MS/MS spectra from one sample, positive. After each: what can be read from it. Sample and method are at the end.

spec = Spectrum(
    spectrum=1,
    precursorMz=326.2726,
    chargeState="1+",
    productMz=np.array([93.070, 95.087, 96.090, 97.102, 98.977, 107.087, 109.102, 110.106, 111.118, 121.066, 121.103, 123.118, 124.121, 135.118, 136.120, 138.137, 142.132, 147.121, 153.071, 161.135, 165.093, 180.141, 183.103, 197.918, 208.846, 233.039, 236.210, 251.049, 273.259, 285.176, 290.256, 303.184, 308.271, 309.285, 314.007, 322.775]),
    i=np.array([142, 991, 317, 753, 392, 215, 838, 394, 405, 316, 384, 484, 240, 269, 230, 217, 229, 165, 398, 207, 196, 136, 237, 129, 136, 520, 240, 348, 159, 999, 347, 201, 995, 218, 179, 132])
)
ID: Fragments: 109.102 C8H13+, 97.102 C7H13+, 95.087 C7H11+. Ion formula probably C19H36NO3+. Retention time: 22.2 min.

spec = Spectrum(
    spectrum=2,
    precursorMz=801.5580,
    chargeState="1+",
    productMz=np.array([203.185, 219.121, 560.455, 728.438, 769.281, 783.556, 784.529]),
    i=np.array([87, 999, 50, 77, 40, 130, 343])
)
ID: Precursor loses NH3 to 784.529, H2O to 783.556. Retention time: 20.7 min.

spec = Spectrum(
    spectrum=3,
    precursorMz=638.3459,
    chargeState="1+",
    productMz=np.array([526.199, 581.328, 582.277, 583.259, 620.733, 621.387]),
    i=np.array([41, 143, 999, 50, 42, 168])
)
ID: Candidate ion formulas, none certain: C29H52NO14+ (score 0.08, explains 58%). Retention time: 20.0 min.

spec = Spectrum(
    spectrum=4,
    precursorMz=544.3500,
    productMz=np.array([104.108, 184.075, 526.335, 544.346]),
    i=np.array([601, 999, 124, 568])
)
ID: Probably LPC 20:4, C28H50NO7P, as [M+H]+. Retention time: 19.9 min.

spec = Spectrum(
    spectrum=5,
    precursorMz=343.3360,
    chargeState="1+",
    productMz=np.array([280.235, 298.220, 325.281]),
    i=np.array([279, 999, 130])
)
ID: Ion formula probably C20H43N2O2+. A better scan would help confirm this. Some main peaks are unassigned, so the spectrum may be mixed. Retention time: 20.4 min.

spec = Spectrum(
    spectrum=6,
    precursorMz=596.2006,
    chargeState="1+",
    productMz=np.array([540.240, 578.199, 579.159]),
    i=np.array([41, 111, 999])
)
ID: Candidate ion formulas, none certain: C27H34NO14+ (score 0.23, explains 50%). Retention time: 22.1 min.

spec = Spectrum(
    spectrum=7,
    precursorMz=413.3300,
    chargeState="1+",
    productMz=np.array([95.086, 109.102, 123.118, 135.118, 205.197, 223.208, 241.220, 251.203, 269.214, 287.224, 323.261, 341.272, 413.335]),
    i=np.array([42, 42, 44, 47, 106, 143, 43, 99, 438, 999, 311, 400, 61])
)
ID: Fragment formulas: 341.272 C20H37O4+, 323.261 C20H35O3+, 287.224 C16H31O4+, 269.214 C16H29O3+, 223.208 C15H27O+, 205.197 C15H25+. Ion formula probably C24H45O5+. Retention time: 22.1 min.

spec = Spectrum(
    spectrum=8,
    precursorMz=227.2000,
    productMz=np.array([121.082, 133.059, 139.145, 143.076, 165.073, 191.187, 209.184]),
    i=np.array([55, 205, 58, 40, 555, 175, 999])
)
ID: Ion formula probably C14H27O2+. A better scan would help confirm this. Some main peaks are unassigned, so the spectrum may be mixed. Retention time: 22.0 min.

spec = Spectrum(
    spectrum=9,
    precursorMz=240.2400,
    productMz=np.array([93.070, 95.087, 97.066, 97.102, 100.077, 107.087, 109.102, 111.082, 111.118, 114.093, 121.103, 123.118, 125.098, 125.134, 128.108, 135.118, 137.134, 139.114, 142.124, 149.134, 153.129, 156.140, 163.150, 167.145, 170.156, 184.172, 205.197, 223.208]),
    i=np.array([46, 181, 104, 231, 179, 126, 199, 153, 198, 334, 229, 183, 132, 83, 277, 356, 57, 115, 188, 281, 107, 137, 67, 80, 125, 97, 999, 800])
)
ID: Unassigned. Retention time: 22.0 min.

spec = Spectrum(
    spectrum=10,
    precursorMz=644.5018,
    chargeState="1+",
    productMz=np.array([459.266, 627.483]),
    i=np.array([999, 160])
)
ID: Composition C32H70NO11+; not identified further. A better scan would help confirm this. Retention time: 22.2 min.

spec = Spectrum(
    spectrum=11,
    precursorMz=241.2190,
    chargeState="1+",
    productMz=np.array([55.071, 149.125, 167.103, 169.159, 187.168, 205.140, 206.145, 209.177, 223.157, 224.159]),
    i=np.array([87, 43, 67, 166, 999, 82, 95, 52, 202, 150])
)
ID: Composition C15H29O2+; not identified further. A better scan would help confirm this. Retention time: 21.8 min.

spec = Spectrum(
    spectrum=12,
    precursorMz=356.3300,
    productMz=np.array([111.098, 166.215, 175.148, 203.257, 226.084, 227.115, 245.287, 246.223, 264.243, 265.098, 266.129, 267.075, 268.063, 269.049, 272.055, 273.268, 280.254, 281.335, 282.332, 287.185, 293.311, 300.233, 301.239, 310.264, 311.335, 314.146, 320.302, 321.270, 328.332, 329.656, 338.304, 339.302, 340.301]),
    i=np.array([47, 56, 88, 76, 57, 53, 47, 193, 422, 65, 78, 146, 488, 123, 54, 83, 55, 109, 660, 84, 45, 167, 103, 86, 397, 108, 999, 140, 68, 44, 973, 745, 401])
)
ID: Precursor loses NH3 to 339.302, C2H2O3 to 282.332. Retention time: 21.3 min.

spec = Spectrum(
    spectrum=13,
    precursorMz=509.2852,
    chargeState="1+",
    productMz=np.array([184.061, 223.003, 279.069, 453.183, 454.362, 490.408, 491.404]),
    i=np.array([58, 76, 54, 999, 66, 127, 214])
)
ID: Ion formula probably C29H43NaO4P+. This ion alone may not settle the call. Retention time: 21.5 min.

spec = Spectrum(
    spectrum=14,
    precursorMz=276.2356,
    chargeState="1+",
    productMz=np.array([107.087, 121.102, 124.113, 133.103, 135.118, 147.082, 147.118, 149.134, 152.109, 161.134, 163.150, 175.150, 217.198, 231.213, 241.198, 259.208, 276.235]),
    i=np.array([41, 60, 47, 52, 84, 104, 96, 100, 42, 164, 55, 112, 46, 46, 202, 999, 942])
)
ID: Main product ions: 259.208 C18H27O+, 241.198 C18H25+. Ion formula probably C18H30NO+. Retention time: 21.0 min.

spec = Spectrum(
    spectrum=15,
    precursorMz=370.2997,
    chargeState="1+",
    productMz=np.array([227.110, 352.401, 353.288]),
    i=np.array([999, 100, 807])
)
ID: Ion formula probably C21H40NO4+. Some main peaks are unassigned, so the spectrum may be mixed. Retention time: 21.9 min.

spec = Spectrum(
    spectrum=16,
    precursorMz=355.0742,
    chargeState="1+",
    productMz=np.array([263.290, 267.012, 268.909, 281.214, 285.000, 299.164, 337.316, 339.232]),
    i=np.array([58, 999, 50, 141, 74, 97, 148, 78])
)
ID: Likely siloxane background ion. A better scan would help confirm this. Retention time: 20.3 min.

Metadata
Organism: Mus musculus
Acquired on: LTQ Orbitrap Velos
Preparation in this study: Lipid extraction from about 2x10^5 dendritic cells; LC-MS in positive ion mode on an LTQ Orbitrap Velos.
Treatment: West Nile virus wild type (WNV-NY)
Time: 4 h
Method: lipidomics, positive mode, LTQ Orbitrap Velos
Material: dendritic cells
Project: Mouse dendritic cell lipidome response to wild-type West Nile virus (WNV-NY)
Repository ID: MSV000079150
